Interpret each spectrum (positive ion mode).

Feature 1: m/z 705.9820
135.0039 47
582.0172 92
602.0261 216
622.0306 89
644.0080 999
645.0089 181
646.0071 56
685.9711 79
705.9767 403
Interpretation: No formula scored well. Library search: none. Retention time: 1.3 min.

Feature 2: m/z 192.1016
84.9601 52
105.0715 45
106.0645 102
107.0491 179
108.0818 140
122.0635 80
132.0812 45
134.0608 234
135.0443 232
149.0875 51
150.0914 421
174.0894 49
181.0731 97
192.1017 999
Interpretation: Neutral losses: C2H2O to 150.0914, C2H4O2 to 132.0812. Low-mass fragments fit 150.0914 C9H12NO+, 132.0812 C9H10N+, 107.0491 C7H7O+, 106.0645 C7H8N+. No formula scored well. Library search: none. Retention time: 3.1 min.

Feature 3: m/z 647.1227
185.0399 26
287.0573 111
309.0364 79 C15H10NaO6+
310.0380 41
361.0716 25
471.0905 999 C21H20NaO11+
472.0935 219
473.0941 58
644.0088 199
645.0215 42
Interpretation: Ion C27H28NaO17+, likely [M+Na]+ of C27H28O17; structure open. Retention time: 3.7 min.
Structure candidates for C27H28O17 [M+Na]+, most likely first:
Luteolin 4'-glucoside 7-galacturonide, O=C(O)C1OC(Oc2cc(O)c3c(=O)cc(-c4ccc(OC5OC(CO)C(O)C(O)C5O)c(O)c4)oc3c2)C(O)C(O)C1O (0.30)
something else (0.70)

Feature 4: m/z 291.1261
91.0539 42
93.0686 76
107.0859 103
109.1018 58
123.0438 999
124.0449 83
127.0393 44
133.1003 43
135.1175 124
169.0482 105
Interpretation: Low-mass fragments fit 107.0859 C8H11+. Tentative formulas, best first: C13H23O5S+ (score 0.13, explains 51%). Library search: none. Retention time: 4.0 min.

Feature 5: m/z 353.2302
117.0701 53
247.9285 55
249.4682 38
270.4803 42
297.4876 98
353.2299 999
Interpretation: Best ion formula, uncertain: C18H34NaO5+. This scan alone may not settle the call. Retention time: 5.3 min.

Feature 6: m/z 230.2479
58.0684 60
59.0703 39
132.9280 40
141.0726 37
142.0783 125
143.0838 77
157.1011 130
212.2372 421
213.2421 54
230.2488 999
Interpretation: Ion C14H32NO+, likely [M+H]+ of C14H31NO; structure open. Retention time: 6.2 min.

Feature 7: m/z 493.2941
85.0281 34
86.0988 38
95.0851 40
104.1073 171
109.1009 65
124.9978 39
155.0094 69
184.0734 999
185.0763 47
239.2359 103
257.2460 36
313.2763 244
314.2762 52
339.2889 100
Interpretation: Low-mass fragments fit 109.1009 C8H13+, 104.1073 C5H14NO+. No formula scored well. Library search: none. Retention time: 7.4 min.

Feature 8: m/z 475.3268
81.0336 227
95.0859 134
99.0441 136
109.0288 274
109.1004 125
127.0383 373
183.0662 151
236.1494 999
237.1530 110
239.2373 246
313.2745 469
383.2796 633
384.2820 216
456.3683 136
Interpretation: Neutral losses: C6H10O5 to 313.2745. Low-mass fragments fit 109.0288 C6H5O2+, 99.0441 C5H7O2+, 95.0859 C7H11+, 81.0336 C5H5O+. No formula scored well. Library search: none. Retention time: 7.5 min.

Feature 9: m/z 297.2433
79.0542 292 C6H7+
81.0698 507 C6H9+
83.0868 342
91.0536 332 C7H7+
95.0860 314 C7H11+
105.0713 702
107.0852 571 C8H11+
121.1017 533 C9H13+
145.1018 423 C11H13+
147.1170 999 C11H15+
158.1895 707
163.1100 312
169.1219 287 C10H17O2+
186.2227 522
Interpretation: Best ion formula, uncertain: C18H33O3+. Retention time: 7.6 min.

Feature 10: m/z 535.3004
95.0860 75 C7H11+
176.9924 269 C3H7NaO5P+
184.0752 69
194.9331 53
195.0036 999 C3H9NaO6P+
269.0396 140 C6H15NaO8P+
341.3048 420 C21H41O3+
342.3122 198
443.2588 160
517.2930 87
532.3821 97
535.2994 887 C24H49NaO9P+ precursor
Interpretation: Likely the lipid LPG 18:0 (C24H49O9P, [M+Na]+). Retention time: 7.9 min.

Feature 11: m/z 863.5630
146.9826 76
184.0725 82
263.2373 102 C18H31O+
283.0184 184
601.5170 470 C39H69O4+
602.5208 241
603.5331 999 C39H71O4+
604.5398 482 C39H72O4+•
605.5387 130
623.5013 73 C34H72O7P+
624.4945 64
747.4934 66 C43H72O8P+
806.5696 232
807.5728 99
Interpretation: Likely the lipid PI 36:2 (C45H83O13P, [M+H]+). This ion alone may not settle the call. Retention time: 8.4 min.

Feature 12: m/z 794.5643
146.9818 350 C2H5NaO4P+
184.0726 999
185.0774 112
195.0030 400 C3H9NaO6P+
198.9727 153
504.3439 108
599.5123 94 C34H73NaO4P+
606.5510 121
623.4986 99
723.4860 94
747.4938 144
782.5623 125
791.4849 234
792.4828 174
Interpretation: Best ion formula, uncertain: C43H82NNaO8P+. Retention time: 8.8 min.

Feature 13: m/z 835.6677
146.9819 135 C2H5NaO4P+
184.0751 103 C12H10NO+
575.5041 999
576.5082 419
577.5153 195
652.6020 245
653.6075 118
721.4785 54
776.5943 320 C44H84NNaO6P+
777.5935 88
780.5554 79
782.5667 58
833.5591 80
835.6665 258 C47H93N2NaO6P+ precursor
Interpretation: Likely the lipid SM 42:2;O2 (C47H93N2O6P, [M+Na]+). Retention time: 8.9 min.

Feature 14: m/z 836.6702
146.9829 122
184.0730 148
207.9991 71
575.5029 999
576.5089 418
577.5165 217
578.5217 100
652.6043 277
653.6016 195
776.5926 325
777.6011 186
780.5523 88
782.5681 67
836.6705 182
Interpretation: Best ion formula, uncertain: C47H93N2NaO6P+. What was isolated is the M+1 isotope of that ion. Retention time: 9.2 min.

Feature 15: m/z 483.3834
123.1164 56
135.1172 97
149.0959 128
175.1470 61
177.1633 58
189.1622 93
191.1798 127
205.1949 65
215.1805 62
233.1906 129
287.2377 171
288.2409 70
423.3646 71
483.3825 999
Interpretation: [M+H]+ of C32H50O3; a weak lead is CC(=O)OC1CCC2(C)C(CCC3(C)C2C(=O)C=C2C4C(C)C(C)CCC4(C)CCC23C)C1(C)C or something close to it. Retention time: 10.3 min.

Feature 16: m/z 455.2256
123.0413 554 C5H8NaO2+
163.0731 334 C8H12NaO2+
173.0757 260
181.0832 433 C8H14NaO3+
183.0635 331 C7H12NaO4+
187.0367 999
188.0431 247
197.0805 339 C10H13O4+
208.1013 284
209.0811 314 C11H13O4+
211.0916 257
221.1112 277
239.0887 319 C10H16NaO5+
453.3347 396
Interpretation: Best ion formula, uncertain: C21H36NaO9+. This scan alone may not settle the call. Retention time: 11.2 min.

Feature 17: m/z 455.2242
123.0403 999
132.9888 384
137.0533 370
154.0486 432
181.0839 682 C8H14NaO3+
187.0356 701
195.0982 528 C9H16NaO3+
197.0791 504 C8H14NaO4+
209.0775 706 C9H14NaO4+
223.0923 980
263.1259 432 C13H20NaO4+
309.1723 370
385.1855 504 C19H29O8+
453.2495 643
Interpretation: Ion C21H36NaO9+, likely [M+Na]+ of C21H36O9; structure open. This scan alone may not settle the call. Retention time: 12.6 min.

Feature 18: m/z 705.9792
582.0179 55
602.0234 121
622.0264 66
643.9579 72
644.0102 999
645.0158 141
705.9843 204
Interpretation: Tentative formulas, best first: C19H22FKNO20S2+ (score 0.89, explains 85%). If right, neutral C19H22FNO20S2, [M+K]+. If C19H22FKNO20S2+: main product ions: 643.9579 C17H16FKNO20S+, 622.0264 C19H21KNO20+, 602.0234 C17H22FKNO17S+. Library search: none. Retention time: 13.7 min.

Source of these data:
Source given for the study: food metagenome
Mass spectrometer: maXis
Preparation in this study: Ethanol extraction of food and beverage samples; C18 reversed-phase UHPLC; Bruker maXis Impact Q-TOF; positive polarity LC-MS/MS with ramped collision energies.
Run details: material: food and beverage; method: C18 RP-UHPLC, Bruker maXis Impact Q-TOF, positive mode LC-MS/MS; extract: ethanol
Project: Global Foodomics dataset 3500
Keywords: food
Repository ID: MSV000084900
